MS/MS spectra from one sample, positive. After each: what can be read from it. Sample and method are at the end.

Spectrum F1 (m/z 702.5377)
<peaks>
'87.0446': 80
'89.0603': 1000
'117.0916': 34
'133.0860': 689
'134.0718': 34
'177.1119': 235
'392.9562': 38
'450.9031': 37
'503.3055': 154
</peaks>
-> Ion C35H76NO12+, likely [M+NH4]+ of C35H72O12; structure open. Confidence 0.87. Retention 421 s.
Fragment ions: 87.0446 C4H7O2+; 89.0603 C4H9O2+; 133.0860 C6H13O3+; 177.1119 C8H17O4+; 503.3055 C22H47O12+
Structure candidates for C35H72O12 [M+NH4]+, most likely first: 46% CCCCCCCCCCCCCOCCOCCOCCOCCOCCOCCOCCOCCOCCOCCOCCO; 4% CC(C)CCCCCCCCCCOCCOCCOCCOCCOCCOCCOCCOCCOCCOCCOCCO; 50% other

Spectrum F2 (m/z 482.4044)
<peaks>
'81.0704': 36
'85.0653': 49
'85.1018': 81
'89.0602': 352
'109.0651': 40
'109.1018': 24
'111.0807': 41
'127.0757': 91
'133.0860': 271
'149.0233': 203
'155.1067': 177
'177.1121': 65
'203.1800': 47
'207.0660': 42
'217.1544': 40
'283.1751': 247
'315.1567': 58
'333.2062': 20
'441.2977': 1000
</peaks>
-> Ion C25H56NO7+, likely [M+NH4]+ of C25H52O7; structure open. Retention 425 s.

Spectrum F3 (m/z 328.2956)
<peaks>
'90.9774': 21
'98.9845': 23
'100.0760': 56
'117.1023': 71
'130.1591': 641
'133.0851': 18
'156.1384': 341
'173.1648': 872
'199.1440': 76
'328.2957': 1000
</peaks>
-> Tentative formulas, best first: C18H38N3O2+ (86% of fragment height). The first would be C18H37N3O2 as [M+H]+. Under C18H38N3O2+: peaks explained: 199.1440 C10H19N2O2+, 173.1648 C9H21N2O+, 156.1384 C9H18NO+, 130.1591 C8H20N+, 117.1023 C5H13N2O+, 100.0760 C5H10NO+. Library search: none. Retention 426 s.

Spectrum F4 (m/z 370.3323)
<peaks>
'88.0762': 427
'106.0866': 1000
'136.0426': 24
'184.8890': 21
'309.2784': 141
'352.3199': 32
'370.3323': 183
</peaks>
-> Probably FA 18:1 amide of diethanolamine, C22H43NO3, as [M+H]+. Confidence 0.77. Retention 422 s.
Fragment ions: 88.0762 C4H10NO+; 106.0866 C4H12NO2+; 309.2784 C20H37O2+ loss of C2H7NO; 370.3323 C22H44NO3+ (precursor)

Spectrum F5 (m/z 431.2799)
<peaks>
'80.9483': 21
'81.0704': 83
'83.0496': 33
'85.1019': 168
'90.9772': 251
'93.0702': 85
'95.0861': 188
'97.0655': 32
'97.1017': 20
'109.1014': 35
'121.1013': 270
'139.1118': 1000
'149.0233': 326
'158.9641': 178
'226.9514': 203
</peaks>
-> Tentative formulas, best first: C26H39O5+ (68% of fragment height). The first would be C26H38O5 as [M+H]+. Under C26H39O5+: peaks explained: 149.0233 C8H5O3+, 139.1118 C9H15O+, 121.1013 C9H13+, 95.0861 C7H11+, 93.0702 C7H9+, 85.1019 C6H13+, 81.0704 C6H9+. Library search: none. Retention 419 s.

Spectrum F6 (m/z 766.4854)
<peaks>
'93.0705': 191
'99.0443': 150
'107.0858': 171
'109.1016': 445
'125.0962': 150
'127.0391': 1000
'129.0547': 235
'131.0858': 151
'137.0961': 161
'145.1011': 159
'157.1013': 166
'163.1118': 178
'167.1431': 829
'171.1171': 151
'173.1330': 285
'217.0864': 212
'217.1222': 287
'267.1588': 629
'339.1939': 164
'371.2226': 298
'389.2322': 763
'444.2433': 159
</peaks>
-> Low-mass fragments fit 173.1330 C13H17+, 171.1171 C13H15+, 157.1013 C12H13+, 145.1011 C11H13+, 137.0961 C9H13O+, 131.0858 C10H11+, 129.0547 C6H9O3+, 127.0391 C6H7O3+, 125.0962 C8H13O+, 109.1016 C8H13+, 107.0858 C8H11+, 99.0443 C5H7O2+, 93.0705 C7H9+. No formula scored well. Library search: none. Retention 429 s.

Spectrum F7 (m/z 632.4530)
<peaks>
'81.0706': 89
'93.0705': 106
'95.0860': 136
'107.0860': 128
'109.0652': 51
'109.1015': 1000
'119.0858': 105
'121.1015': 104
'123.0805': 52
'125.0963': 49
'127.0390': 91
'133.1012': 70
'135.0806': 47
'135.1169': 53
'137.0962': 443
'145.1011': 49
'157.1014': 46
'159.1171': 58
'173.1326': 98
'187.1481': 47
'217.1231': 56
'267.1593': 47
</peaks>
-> Tentative composition C37H62NO7+. This ion alone may not settle the call. Confidence 0.82. Retention 428 s.
Fragment ions: 81.0706 C6H9+; 93.0705 C7H9+; 95.0860 C7H11+; 107.0860 C8H11+; 109.0652 C7H9O+; 109.1015 C8H13+; 119.0858 C9H11+; 121.1015 C9H13+; 123.0805 C8H11O+; 125.0963 C8H13O+; 127.0390 C6H7O3+; 133.1012 C10H13+; 135.0806 C9H11O+; 135.1169 C10H15+; 137.0962 C9H13O+; 145.1011 C11H13+; 157.1014 C12H13+; 159.1171 C12H15+; 173.1326 C13H17+; 187.1481 C14H19+; 217.1231 C14H17O2+; 267.1593 C15H23O4+

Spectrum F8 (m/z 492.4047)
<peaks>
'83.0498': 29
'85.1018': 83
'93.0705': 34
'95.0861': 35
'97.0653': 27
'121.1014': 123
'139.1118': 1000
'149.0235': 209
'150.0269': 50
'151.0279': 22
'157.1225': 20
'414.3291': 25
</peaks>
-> Ion C30H54NO4+, likely [M+NH4]+ of C30H50O4; structure open. A better scan would help confirm this. Confidence 0.87. Retention 427 s.
Fragment ions: 85.1018 C6H13+; 121.1014 C9H13+; 139.1118 C9H15O+; 149.0235 C8H5O3+
Structure candidates for C30H50O4 [M+NH4]+, most likely first: 4% Diundecyl phthalate, CCCCCCCCCCCOC(=O)c1ccccc1C(=O)OCCCCCCCCCCC; 3% bis(9-methyldecyl) benzene-1,4-dicarboxylate, CC(C)CCCCCCCCOC(=O)c1ccc(C(=O)OCCCCCCCCC(C)C)cc1; 3% CCCCCCCCCCCCOC(=O)c1ccc(C(=O)OCCCCCCCCCC)cc1 (in silico); 90% other

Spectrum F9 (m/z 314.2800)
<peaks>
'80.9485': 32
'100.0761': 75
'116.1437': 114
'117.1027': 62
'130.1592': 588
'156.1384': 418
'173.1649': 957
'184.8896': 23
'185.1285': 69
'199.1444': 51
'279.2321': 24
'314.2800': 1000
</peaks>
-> Tentative formulas, best first: C17H36N3O2+ (87% of fragment height). The first would be C17H35N3O2 as [M+H]+. Under C17H36N3O2+: fragment formulas: 199.1444 C10H19N2O2+, 185.1285 C9H17N2O2+, 173.1649 C9H21N2O+, 156.1384 C9H18NO+, 130.1592 C8H20N+, 117.1027 C5H13N2O+, 116.1437 C7H18N+, 100.0761 C5H10NO+. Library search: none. Retention 420 s.

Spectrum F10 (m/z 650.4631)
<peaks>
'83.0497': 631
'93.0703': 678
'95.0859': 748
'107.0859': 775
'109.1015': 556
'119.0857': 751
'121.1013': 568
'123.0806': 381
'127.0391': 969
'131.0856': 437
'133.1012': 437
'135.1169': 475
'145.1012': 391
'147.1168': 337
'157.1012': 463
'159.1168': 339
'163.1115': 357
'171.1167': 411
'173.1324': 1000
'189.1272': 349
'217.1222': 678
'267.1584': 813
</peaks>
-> Ion C37H64NO8+, likely [M+NH4]+ of C37H60O8; structure open. Confidence 0.72. Retention 418 s.
Fragment ions: 83.0497 C5H7O+; 93.0703 C7H9+; 95.0859 C7H11+; 107.0859 C8H11+; 109.1015 C8H13+; 119.0857 C9H11+; 121.1013 C9H13+; 123.0806 C8H11O+; 127.0391 C6H7O3+; 131.0856 C10H11+; 133.1012 C10H13+; 135.1169 C10H15+; 145.1012 C11H13+; 147.1168 C11H15+; 157.1012 C12H13+; 159.1168 C12H15+; 163.1115 C11H15O+; 171.1167 C13H15+; 173.1324 C13H17+; 189.1272 C13H17O+; 217.1222 C14H17O2+; 267.1584 C15H23O4+

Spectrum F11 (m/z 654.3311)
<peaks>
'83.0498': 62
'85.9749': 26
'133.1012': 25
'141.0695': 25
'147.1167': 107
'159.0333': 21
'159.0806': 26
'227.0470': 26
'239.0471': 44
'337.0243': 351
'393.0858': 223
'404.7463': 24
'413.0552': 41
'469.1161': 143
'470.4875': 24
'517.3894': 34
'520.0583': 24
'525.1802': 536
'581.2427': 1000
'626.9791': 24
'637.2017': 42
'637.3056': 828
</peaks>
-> [M+NH4]+ of C33H50O8P2; best candidate, uncertain: CC(C)(C)c1ccc(OP2(=O)OCC3(CO2)COP(=O)(Oc2ccc(C(C)(C)C)cc2C(C)(C)C)OC3)c(C(C)(C)C)c1. Class: Organic phosphoric acids and derivatives. Confidence 0.66. Retention 427 s.
Fragment ions: 83.0498 C5H7O+; 147.1167 C11H15+; 239.0471 C11H12O4P+; 337.0243 C11H15O8P2+; 393.0858 C15H23O8P2+; 413.0552 C17H19O8P2+; 469.1161 C21H27O8P2+; 525.1802 C25H35O8P2+; 581.2427 C29H43O8P2+ loss of C4H11N; 637.3056 C33H51O8P2+ loss of NH3
Structure candidates for C33H50O8P2 [M+NH4]+, most likely first: 66% CC(C)(C)c1ccc(OP2(=O)OCC3(CO2)COP(=O)(Oc2ccc(C(C)(C)C)cc2C(C)(C)C)OC3)c(C(C)(C)C)c1; 34% other

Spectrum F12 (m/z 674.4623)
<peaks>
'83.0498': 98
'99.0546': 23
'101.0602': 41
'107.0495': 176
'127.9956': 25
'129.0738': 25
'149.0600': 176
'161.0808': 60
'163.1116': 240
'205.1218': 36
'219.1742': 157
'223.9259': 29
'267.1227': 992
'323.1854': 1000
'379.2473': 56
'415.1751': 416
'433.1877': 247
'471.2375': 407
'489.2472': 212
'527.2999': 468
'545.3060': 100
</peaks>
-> Likely CC(C)(C)c1cc(CCC(=O)OCC(CO)(CO)COC(=O)CCc2cc(C(C)(C)C)c(O)c(C(C)(C)C)c2)cc(C(C)(C)C)c1O (C39H60O8, [M+NH4]+). Confidence 0.77. Retention 424 s.
Fragment ions: 83.0498 C5H7O+; 101.0602 C5H9O2+; 107.0495 C7H7O+ hydroxybenzyl; 149.0600 C9H9O2+; 161.0808 C7H13O4+; 163.1116 C11H15O+; 219.1742 C15H23O+ (piece *Cc1cc(C(C)(C)C)c(O)c(C(C)(C)C)c1); 267.1227 C14H19O5+; 323.1854 C18H27O5+; 379.2473 C22H35O5+; 433.1877 C23H29O8+; 489.2472 C27H37O8+
Structure candidates for C39H60O8 [M+NH4]+, most likely first: 77% CC(C)(C)c1cc(CCC(=O)OCC(CO)(CO)COC(=O)CCc2cc(C(C)(C)C)c(O)c(C(C)(C)C)c2)cc(C(C)(C)C)c1O; 23% other

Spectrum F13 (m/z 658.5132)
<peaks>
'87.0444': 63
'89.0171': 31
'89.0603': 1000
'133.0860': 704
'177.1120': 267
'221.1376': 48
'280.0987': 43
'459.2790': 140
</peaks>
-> Ion C33H72NO11+, likely [M+NH4]+ of C33H68O11; structure open. Class: Organooxygen compounds. Confidence 0.78. Retention 422 s.
Fragment ions: 87.0444 C4H7O2+; 89.0603 C4H9O2+; 133.0860 C6H13O3+; 177.1120 C8H17O4+; 221.1376 C10H21O5+; 459.2790 C20H43O11+
Structure candidates for C33H68O11 [M+NH4]+, most likely first: 23% C13-Alcohol-10-ethoxylate, CCCCCCCCCCCCCOCCOCCOCCOCCOCCOCCOCCOCCOCCOCCO; 20% CCCCCCCCCCCC(C)OCCOCCOCCOCCOCCOCCOCCOCCOCCOCCO; 5% CC(C)CCCCCCCCCCOCCOCCOCCOCCOCCOCCOCCOCCOCCOCCO; 52% other

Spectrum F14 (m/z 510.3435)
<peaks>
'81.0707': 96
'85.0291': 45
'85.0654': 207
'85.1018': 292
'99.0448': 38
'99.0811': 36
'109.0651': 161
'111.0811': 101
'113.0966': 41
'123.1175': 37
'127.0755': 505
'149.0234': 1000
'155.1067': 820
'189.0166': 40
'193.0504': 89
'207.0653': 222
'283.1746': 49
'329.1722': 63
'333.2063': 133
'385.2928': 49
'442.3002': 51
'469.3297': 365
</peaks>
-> Tentative composition C28H48NO7+. Confidence 0.75. Retention 425 s.
Fragment ions: 81.0707 C6H9+; 85.0291 C4H5O2+; 85.0654 C5H9O+; 85.1018 C6H13+; 109.0651 C7H9O+; 111.0811 C7H11O+; 113.0966 C7H13O+; 127.0755 C7H11O2+; 149.0234 C8H5O3+; 155.1067 C9H15O2+; 193.0504 C10H9O4+; 207.0653 C11H11O4+; 283.1746 C12H27O7+; 333.2063 C20H29O4+

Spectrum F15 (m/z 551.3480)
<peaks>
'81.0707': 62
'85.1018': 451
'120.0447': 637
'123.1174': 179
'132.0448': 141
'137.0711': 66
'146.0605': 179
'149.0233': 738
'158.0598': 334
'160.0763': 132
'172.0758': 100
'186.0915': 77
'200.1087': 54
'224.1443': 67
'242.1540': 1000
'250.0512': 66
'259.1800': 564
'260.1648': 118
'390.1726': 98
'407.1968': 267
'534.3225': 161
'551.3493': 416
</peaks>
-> Tentative composition C33H47N2O5+. Confidence 0.72. Retention 428 s.
Fragment ions: 81.0707 C6H9+; 85.1018 C6H13+; 120.0447 C7H6NO+; 123.1174 C9H15+; 132.0448 C8H6NO+; 137.0711 C7H9N2O+; 146.0605 C9H8NO+; 149.0233 C8H5O3+; 158.0598 C10H8NO+; 160.0763 C10H10NO+; 172.0758 C11H10NO+; 186.0915 C12H12NO+; 224.1443 C16H18N+; 242.1540 C16H20NO+; 250.0512 C15H8NO3+; 259.1800 C16H23N2O+; 260.1648 C16H22NO2+; 407.1968 C24H27N2O4+; 534.3225 C33H44NO5+ loss of NH3; 551.3493 C33H47N2O5+ (precursor)

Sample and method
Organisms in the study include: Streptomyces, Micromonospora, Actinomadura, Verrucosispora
Instrument: Q Exactive
Time: 7 days
Medium: medium A1
Material: bacterial culture crude extract
Strain: PTE-052
Extract: ethyl acetate
Method: Q Exactive, C18, positive mode
Dataset: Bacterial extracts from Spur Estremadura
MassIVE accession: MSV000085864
